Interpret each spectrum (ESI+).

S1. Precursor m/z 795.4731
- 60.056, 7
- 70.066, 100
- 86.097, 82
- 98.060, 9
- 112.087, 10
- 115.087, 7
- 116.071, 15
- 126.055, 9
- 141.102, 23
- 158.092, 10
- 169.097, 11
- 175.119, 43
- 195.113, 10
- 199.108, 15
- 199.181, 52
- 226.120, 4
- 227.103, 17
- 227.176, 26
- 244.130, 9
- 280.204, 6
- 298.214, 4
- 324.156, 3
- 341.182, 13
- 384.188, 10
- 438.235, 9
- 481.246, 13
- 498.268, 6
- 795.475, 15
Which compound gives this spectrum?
Ion C36H63N10O10+, likely [2M+H]+ of C18H31N5O5; structure open. Another ion of the same compound would help confirm this. Retention time: 133 s.
Assigned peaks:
  70.066 C4H8N+
  86.097 C5H12N+
  98.060 C5H8NO+
  112.087 C5H10N3+
  115.087 C5H11N2O+
  116.071 C5H10NO2+
  126.055 C6H8NO2+
  141.102 C7H13N2O+
  158.092 C6H12N3O2+
  169.097 C8H13N2O2+
  175.119 C6H15N4O2+
  195.113 C10H15N2O2+
  199.108 C9H15N2O3+
  199.181 C11H23N2O+
  226.120 C10H16N3O3+
  227.176 C12H23N2O2+
  481.246 C25H37O9+
  795.475 precursor

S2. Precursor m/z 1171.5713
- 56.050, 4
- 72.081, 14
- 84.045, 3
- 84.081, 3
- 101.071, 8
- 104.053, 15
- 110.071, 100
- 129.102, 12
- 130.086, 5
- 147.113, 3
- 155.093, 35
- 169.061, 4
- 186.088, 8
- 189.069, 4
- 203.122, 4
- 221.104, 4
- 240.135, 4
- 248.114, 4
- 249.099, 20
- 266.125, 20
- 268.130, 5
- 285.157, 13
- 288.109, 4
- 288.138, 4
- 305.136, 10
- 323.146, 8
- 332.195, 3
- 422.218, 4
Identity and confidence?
Low-mass fragments fit 155.093 C6H11N4O+, 129.102 C6H13N2O+, 110.071 C5H8N3+, 101.071 C4H9N2O+, 72.081 C4H10N+. Retention time: 134 s.

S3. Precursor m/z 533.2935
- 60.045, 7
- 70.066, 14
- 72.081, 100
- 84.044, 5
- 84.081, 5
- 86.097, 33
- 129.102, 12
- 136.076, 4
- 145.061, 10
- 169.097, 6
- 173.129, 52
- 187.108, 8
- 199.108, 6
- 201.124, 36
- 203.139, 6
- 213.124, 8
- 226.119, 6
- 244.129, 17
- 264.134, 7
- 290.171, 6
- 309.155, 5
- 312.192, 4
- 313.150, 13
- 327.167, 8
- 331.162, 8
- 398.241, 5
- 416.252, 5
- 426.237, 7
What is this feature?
Tentative composition C22H41N6O9+. Retention time: 135 s.
Assigned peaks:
  60.045 C2H6NO+
  70.066 C4H8N+
  72.081 C4H10N+
  84.044 C4H6NO+
  84.081 C5H10N+
  86.097 C5H12N+
  129.102 C6H13N2O+
  145.061 C5H9N2O3+
  169.097 C8H13N2O2+
  173.129 C8H17N2O2+
  187.108 C8H15N2O3+
  199.108 C9H15N2O3+
  201.124 C9H17N2O3+
  203.139 C9H19N2O3+
  213.124 C10H17N2O3+
  226.119 C10H16N3O3+
  244.129 C10H18N3O4+
  264.134 C13H18N3O3+
  290.171 C12H24N3O5+
  312.192 C15H26N3O4+
  331.162 C13H23N4O6+
  416.252 C18H34N5O6+

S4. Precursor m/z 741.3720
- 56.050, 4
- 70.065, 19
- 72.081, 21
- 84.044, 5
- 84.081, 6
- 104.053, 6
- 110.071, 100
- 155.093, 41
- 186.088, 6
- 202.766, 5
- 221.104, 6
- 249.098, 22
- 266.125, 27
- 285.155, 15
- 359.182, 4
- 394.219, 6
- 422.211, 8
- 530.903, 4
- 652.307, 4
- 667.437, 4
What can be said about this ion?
Ion C31H53N10O9S+, likely [M+H]+ of C31H52N10O9S; structure open. Likely class: Carboxylic acids and derivatives. Retention time: 137 s.
Assigned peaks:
  56.050 C3H6N+
  70.065 C4H8N+
  72.081 C4H10N+
  84.044 C4H6NO+
  84.081 C5H10N+
  104.053 C4H10NS+
  110.071 C5H8N3+
  155.093 C6H11N4O+
  186.088 C7H12N3O3+

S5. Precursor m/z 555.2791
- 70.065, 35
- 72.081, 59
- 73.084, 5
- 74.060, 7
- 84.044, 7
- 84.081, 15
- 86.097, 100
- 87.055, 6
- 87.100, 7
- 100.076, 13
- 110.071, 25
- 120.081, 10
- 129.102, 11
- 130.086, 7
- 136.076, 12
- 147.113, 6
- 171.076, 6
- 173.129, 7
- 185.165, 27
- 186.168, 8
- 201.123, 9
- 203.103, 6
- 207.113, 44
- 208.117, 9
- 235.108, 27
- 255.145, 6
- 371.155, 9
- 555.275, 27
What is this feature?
Tentative composition C24H39N6O9+. Another ion of the same compound would help confirm this. Retention time: 137 s.
Assigned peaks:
  70.065 C4H8N+
  72.081 C4H10N+
  74.060 C3H8NO+
  84.044 C4H6NO+
  84.081 C5H10N+
  86.097 C5H12N+
  87.055 C3H7N2O+
  100.076 C5H10NO+
  110.071 C5H8N3+
  120.081 C8H10N+
  129.102 C6H13N2O+
  130.086 C6H12NO2+
  136.076 C8H10NO+
  147.113 C6H15N2O2+
  171.076 C7H11N2O3+
  173.129 C8H17N2O2+
  185.165 C10H21N2O+
  201.123 C9H17N2O3+
  203.103 C8H15N2O4+
  207.113 C11H15N2O2+
  235.108 C12H15N2O3+
  371.155 C15H23N4O7+
  555.275 precursor

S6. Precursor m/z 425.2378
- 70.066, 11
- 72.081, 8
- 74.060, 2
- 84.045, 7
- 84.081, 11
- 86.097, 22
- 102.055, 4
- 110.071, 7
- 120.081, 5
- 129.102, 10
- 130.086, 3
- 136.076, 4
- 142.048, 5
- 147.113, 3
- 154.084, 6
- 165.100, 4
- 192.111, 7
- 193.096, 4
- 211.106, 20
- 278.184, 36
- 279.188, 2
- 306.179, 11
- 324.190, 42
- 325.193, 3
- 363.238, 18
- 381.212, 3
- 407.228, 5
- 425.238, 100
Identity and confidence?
Ion C18H34N4NaO6+, likely [M+Na]+ of C18H34N4O6; structure open. Retention time: 139 s.
Assigned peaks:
  70.066 C4H8N+
  72.081 C4H10N+
  74.060 C3H8NO+
  84.045 C4H6NO+
  84.081 C5H10N+
  86.097 C5H12N+
  102.055 C4H8NO2+
  110.071 C5H8N3+
  120.081 C8H10N+
  129.102 C6H13N2O+
  130.086 C6H12NO2+
  136.076 C8H10NO+
  142.048 C4H9NNaO3+
  147.113 C6H15N2O2+
  154.084 C6H13NNaO2+
  165.100 C7H14N2NaO+
  192.111 C8H15N3NaO+
  193.096 C8H14N2NaO2+
  211.106 C8H16N2NaO3+
  278.184 C13H25N3NaO2+
  306.179 C14H25N3NaO3+
  324.190 C14H27N3NaO4+
  363.238 C17H32N4NaO3+
  407.228 C18H32N4NaO5+
  425.238 precursor

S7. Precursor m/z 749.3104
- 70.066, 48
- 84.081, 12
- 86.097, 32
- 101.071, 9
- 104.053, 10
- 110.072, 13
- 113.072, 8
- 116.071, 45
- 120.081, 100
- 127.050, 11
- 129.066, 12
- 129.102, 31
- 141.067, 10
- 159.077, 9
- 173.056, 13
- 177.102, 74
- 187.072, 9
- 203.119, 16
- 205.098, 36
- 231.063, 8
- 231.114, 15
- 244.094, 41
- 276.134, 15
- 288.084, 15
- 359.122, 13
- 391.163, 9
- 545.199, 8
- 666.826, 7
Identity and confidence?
Tentative composition C32H45N8O13+. Retention time: 140 s.
Assigned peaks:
  70.066 C4H8N+
  84.081 C5H10N+
  86.097 C5H12N+
  101.071 C4H9N2O+
  110.072 C5H8N3+
  113.072 C5H9N2O+
  116.071 C5H10NO2+
  120.081 C8H10N+
  127.050 C5H7N2O2+
  129.066 C5H9N2O2+
  129.102 C6H13N2O+
  141.067 C6H9N2O2+
  159.077 C6H11N2O3+
  173.056 C6H9N2O4+
  177.102 C10H13N2O+
  203.119 C12H15N2O+
  205.098 C11H13N2O2+
  231.063 C9H7N6O2+
  231.114 C13H15N2O2+
  276.134 C14H18N3O3+

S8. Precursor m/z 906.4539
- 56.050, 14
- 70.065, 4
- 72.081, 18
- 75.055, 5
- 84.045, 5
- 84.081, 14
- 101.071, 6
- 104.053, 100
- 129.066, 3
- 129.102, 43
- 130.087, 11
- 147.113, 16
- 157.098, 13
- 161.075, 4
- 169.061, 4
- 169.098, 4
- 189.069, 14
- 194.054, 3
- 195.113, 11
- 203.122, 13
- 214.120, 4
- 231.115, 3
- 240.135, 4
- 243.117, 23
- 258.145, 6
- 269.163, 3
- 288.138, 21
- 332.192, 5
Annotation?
Low-mass fragments fit 147.113 C6H15N2O2+, 130.087 C6H12NO2+, 129.102 C6H13N2O+, 101.071 C4H9N2O+, 84.081 C5H10N+, 84.045 C4H6NO+, 72.081 C4H10N+, 56.050 C3H6N+. Retention time: 141 s.

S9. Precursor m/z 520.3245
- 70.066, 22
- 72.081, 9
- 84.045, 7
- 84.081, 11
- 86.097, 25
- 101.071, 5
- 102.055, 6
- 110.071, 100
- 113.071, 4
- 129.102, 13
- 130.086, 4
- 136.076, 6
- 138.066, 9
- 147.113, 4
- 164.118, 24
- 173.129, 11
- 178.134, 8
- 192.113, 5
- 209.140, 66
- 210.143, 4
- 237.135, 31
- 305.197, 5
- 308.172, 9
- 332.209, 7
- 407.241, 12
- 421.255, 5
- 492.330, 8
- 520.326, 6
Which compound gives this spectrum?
Ion C25H42N7O5+, likely [M+H]+ of C25H41N7O5; structure open. Likely class: Carboxylic acids and derivatives. Retention time: 142 s.
Assigned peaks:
  70.066 C4H8N+
  72.081 C4H10N+
  84.045 C4H6NO+
  84.081 C5H10N+
  86.097 C5H12N+
  101.071 C4H9N2O+
  102.055 C4H8NO2+
  110.071 C5H8N3+
  113.071 C5H9N2O+
  129.102 C6H13N2O+
  136.076 C8H10NO+
  138.066 C6H8N3O+
  164.118 C9H14N3+
  173.129 C8H17N2O2+
  178.134 C10H16N3+
  192.113 C10H14N3O+
  209.140 C10H17N4O+
  237.135 C11H17N4O2+
  305.197 C16H25N4O2+
  308.172 C14H22N5O3+
  332.209 C17H26N5O2+
  407.241 C19H31N6O4+
  421.255 C20H33N6O4+
  492.330 C24H42N7O4+
  520.326 precursor

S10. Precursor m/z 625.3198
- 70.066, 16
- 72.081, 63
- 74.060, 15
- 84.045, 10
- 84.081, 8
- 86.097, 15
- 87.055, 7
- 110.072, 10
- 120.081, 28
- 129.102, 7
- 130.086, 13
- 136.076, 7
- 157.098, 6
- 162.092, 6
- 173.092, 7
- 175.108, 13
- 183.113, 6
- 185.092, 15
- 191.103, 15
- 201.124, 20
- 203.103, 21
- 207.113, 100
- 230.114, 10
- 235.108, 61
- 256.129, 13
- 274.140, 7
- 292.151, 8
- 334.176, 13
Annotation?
Ion C28H45N6O10+, likely [M+H]+ of C28H44N6O10; structure open. Retention time: 145 s.
Possible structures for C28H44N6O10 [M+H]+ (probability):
  CC(NC(=O)C(NC(=O)C(NC(=O)C(NC(=O)C(Cc1ccccc1)NC(=O)C(N)CO)C(C)C)C(C)O)C(C)O)C(=O)O (in silico): 0.19
  something else: 0.81
Assigned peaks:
  70.066 C4H8N+
  72.081 C4H10N+
  74.060 C3H8NO+
  84.045 C4H6NO+
  84.081 C5H10N+
  86.097 C5H12N+
  87.055 C3H7N2O+
  110.072 C5H8N3+
  120.081 C8H10N+
  129.102 C6H13N2O+
  130.086 C6H12NO2+
  136.076 C8H10NO+
  157.098 C7H13N2O2+
  162.092 C10H12NO+
  173.092 C7H13N2O3+
  175.108 C7H15N2O3+
  183.113 C9H15N2O2+
  185.092 C8H13N2O3+
  191.103 C7H15N2O4+
  201.124 C9H17N2O3+
  203.103 C8H15N2O4+
  207.113 C11H15N2O2+
  230.114 C9H16N3O4+
  235.108 C12H15N2O3+
  256.129 C11H18N3O4+
  274.140 C11H20N3O5+
  292.151 C11H22N3O6+
  334.176 C17H24N3O4+

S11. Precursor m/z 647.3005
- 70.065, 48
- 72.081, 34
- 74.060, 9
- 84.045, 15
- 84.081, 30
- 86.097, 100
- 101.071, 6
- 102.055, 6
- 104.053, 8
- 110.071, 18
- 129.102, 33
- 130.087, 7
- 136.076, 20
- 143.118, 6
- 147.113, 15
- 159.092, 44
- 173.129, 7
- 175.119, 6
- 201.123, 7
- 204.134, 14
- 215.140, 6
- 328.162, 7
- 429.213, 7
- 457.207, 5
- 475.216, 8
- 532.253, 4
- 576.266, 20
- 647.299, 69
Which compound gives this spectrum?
Low-mass fragments fit 173.129 C8H17N2O2+, 159.092 C10H11N2+, 147.113 C6H15N2O2+, 143.118 C7H15N2O+, 136.076 C8H10NO+, 130.087 C6H12NO2+, 129.102 C6H13N2O+, 110.071 C5H8N3+, 102.055 C4H8NO2+, 101.071 C4H9N2O+, 86.097 C5H12N+, 84.081 C5H10N+, 84.045 C4H6NO+, 74.060 C3H8NO+, 72.081 C4H10N+, 70.065 C4H8N+. Retention time: 145 s.

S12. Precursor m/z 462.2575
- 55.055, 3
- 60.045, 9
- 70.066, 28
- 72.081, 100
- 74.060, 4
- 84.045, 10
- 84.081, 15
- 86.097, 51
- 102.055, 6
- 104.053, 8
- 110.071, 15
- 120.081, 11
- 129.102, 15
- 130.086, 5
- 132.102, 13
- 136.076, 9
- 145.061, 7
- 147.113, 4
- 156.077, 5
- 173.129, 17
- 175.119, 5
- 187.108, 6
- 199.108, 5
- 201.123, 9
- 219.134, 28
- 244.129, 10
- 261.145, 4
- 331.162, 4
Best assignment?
Low-mass fragments fit 173.129 C8H17N2O2+, 145.061 C5H9N2O3+, 136.076 C8H10NO+, 132.102 C6H14NO2+, 129.102 C6H13N2O+, 120.081 C8H10N+, 110.071 C5H8N3+, 102.055 C4H8NO2+, 86.097 C5H12N+, 84.081 C5H10N+, 84.045 C4H6NO+, 72.081 C4H10N+, 70.066 C4H8N+, 60.045 C2H6NO+. Candidate ion formulas, none certain: C22H37N3NaO6+, score 0.17. Retention time: 146 s.

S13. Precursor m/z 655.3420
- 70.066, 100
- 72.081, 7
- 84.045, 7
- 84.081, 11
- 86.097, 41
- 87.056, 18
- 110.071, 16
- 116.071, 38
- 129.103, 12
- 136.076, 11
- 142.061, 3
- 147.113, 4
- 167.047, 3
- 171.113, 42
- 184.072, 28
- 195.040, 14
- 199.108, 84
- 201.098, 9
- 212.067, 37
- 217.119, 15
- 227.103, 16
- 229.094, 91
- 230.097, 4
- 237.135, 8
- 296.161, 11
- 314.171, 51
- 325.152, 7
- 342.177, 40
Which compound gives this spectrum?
Tentative composition C28H47N8O10+. Likely class: Polypeptides. Retention time: 146 s.
Assigned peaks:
  70.066 C4H8N+
  72.081 C4H10N+
  84.045 C4H6NO+
  84.081 C5H10N+
  86.097 C5H12N+
  87.056 C3H7N2O+
  110.071 C5H8N3+
  116.071 C5H10NO2+
  129.103 C6H13N2O+
  136.076 C8H10NO+
  171.113 C8H15N2O2+
  184.072 C7H10N3O3+
  195.040 C8H7N2O4+
  199.108 C9H15N2O3+
  201.098 C7H13N4O3+
  212.067 C8H10N3O4+
  227.103 C10H15N2O4+
  229.094 C8H13N4O4+
  237.135 C11H17N4O2+
  314.171 C14H24N3O5+

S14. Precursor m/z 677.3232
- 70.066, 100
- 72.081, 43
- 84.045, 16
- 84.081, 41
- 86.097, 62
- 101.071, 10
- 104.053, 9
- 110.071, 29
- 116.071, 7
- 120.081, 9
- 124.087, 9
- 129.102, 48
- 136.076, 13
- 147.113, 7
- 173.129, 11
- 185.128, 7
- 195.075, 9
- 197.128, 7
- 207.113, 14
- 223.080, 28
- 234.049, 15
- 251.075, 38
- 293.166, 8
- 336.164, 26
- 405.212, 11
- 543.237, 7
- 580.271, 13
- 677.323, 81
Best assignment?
Tentative composition C28H46N8NaO10+. Another ion of the same compound would help confirm this. Retention time: 147 s.
Assigned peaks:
  70.066 C4H8N+
  72.081 C4H10N+
  84.045 C4H6NO+
  84.081 C5H10N+
  86.097 C5H12N+
  101.071 C4H9N2O+
  110.071 C5H8N3+
  116.071 C5H10NO2+
  120.081 C8H10N+
  124.087 C6H10N3+
  129.102 C6H13N2O+
  136.076 C8H10NO+
  147.113 C6H15N2O2+
  173.129 C8H17N2O2+
  185.128 C9H17N2O2+
  197.128 C10H17N2O2+
  207.113 C11H15N2O2+
  223.080 C7H12N4NaO3+
  543.237 C20H36N6NaO10+
  677.323 precursor

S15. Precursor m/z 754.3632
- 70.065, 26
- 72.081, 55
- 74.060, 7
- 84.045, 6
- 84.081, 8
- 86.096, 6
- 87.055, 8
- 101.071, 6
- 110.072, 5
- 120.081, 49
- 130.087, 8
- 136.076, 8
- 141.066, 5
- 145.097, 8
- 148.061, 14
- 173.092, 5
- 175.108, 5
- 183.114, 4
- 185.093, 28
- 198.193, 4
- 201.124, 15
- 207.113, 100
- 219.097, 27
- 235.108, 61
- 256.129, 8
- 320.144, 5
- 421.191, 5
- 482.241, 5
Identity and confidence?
Ion C33H52N7O13+, likely [M+H]+ of C33H51N7O13; structure open. Likely class: Carboxylic acids and derivatives. Retention time: 147 s.
Assigned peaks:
  70.065 C4H8N+
  72.081 C4H10N+
  74.060 C3H8NO+
  84.045 C4H6NO+
  84.081 C5H10N+
  86.096 C5H12N+
  87.055 C3H7N2O+
  101.071 C4H9N2O+
  110.072 C5H8N3+
  120.081 C8H10N+
  130.087 C6H12NO2+
  136.076 C8H10NO+
  141.066 C6H9N2O2+
  145.097 C6H13N2O2+
  148.061 C5H10NO4+
  173.092 C7H13N2O3+
  175.108 C7H15N2O3+
  183.114 C9H15N2O2+
  185.093 C8H13N2O3+
  201.124 C9H17N2O3+
  207.113 C11H15N2O2+
  219.097 C8H15N2O5+
  235.108 C12H15N2O3+
  256.129 C11H18N3O4+

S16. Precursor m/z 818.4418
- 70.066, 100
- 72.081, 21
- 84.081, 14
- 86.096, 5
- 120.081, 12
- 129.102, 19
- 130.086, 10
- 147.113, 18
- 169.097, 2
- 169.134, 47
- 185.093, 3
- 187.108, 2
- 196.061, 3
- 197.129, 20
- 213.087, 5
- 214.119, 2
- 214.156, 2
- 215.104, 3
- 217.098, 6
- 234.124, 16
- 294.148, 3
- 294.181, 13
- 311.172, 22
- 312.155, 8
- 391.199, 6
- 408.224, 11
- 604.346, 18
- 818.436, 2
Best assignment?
Tentatively CC(C)C(N)C(=O)NC(CC(=O)O)C(=O)N1CCCC1C(=O)NC(C(=O)NC(CC(N)=O)C(=O)NC(Cc1ccccc1)C(=O)NC(CCCCN)C(=O)O)C(C)C or a related isomer (C38H59N9O11, [M+H]+). Retention time: 148 s.
Possible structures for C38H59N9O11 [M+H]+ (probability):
  CC(C)C(N)C(=O)NC(CC(=O)O)C(=O)N1CCCC1C(=O)NC(C(=O)NC(CC(N)=O)C(=O)NC(Cc1ccccc1)C(=O)NC(CCCCN)C(=O)O)C(C)C: 0.62
  something else: 0.38
Assigned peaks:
  70.066 C4H8N+
  72.081 C4H10N+
  84.081 C5H10N+
  86.096 C5H12N+
  120.081 C8H10N+
  129.102 C6H13N2O+
  130.086 C6H12NO2+
  147.113 C6H15N2O2+
  169.134 C9H17N2O+
  197.129 C10H17N2O2+
  213.087 C9H13N2O4+
  217.098 C12H13N2O2+
  234.124 C12H16N3O2+
  294.181 C15H24N3O3+
  312.155 C14H22N3O5+
  818.436 precursor

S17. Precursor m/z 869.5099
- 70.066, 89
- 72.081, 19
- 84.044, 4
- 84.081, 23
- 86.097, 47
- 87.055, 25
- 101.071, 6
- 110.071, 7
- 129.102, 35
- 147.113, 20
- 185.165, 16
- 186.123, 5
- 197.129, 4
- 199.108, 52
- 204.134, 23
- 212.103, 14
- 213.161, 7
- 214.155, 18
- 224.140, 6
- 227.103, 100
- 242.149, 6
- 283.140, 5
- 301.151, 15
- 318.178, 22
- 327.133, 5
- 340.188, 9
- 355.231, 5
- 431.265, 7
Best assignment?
Ion C39H69N10O12+, likely [M+H]+ of C39H68N10O12; structure open. Retention time: 150 s.
Assigned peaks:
  70.066 C4H8N+
  72.081 C4H10N+
  84.044 C4H6NO+
  84.081 C5H10N+
  86.097 C5H12N+
  87.055 C3H7N2O+
  101.071 C4H9N2O+
  110.071 C5H8N3+
  129.102 C6H13N2O+
  147.113 C6H15N2O2+
  185.165 C10H21N2O+
  186.123 C8H16N3O2+
  197.129 C10H17N2O2+
  199.108 C9H15N2O3+
  204.134 C8H18N3O3+
  212.103 C9H14N3O3+
  214.155 C10H20N3O2+
  224.140 C11H18N3O2+
  227.103 C10H15N2O4+
  327.133 C14H15N8O2+

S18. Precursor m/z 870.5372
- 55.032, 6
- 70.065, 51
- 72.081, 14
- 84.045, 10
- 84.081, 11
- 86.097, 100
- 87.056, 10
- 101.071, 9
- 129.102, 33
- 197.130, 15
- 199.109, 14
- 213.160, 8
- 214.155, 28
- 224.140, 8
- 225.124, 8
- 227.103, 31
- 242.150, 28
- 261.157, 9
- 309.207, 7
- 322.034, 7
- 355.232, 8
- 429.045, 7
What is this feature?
Low-mass fragments fit 129.102 C6H13N2O+, 101.071 C4H9N2O+, 87.056 C3H7N2O+, 86.097 C5H12N+, 84.081 C5H10N+, 84.045 C4H6NO+, 72.081 C4H10N+, 70.065 C4H8N+. Retention time: 152 s.

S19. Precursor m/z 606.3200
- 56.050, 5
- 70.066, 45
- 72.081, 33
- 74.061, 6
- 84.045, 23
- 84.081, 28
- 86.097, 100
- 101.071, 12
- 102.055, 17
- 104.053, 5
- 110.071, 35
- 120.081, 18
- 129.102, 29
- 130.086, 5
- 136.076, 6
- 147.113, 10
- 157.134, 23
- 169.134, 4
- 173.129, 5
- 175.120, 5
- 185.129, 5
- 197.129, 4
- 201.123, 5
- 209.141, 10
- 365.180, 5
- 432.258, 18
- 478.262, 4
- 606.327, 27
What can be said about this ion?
Low-mass fragments fit 157.134 C8H17N2O+, 147.113 C6H15N2O2+, 136.076 C8H10NO+, 130.086 C6H12NO2+, 129.102 C6H13N2O+, 120.081 C8H10N+, 110.071 C5H8N3+, 102.055 C4H8NO2+, 101.071 C4H9N2O+, 86.097 C5H12N+, 84.081 C5H10N+, 84.045 C4H6NO+, 74.061 C3H8NO+, 72.081 C4H10N+, 70.066 C4H8N+. Candidate ion formulas, none certain: C31H48N3O7S+, score 0.14. Retention time: 153 s.

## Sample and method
Organism: Mus musculus
Instrument: Q Exactive
Material: colon
Extract: methanol-water (1:1)
Method: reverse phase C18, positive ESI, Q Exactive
Title: ABX 3D Mouse Plates 1-16
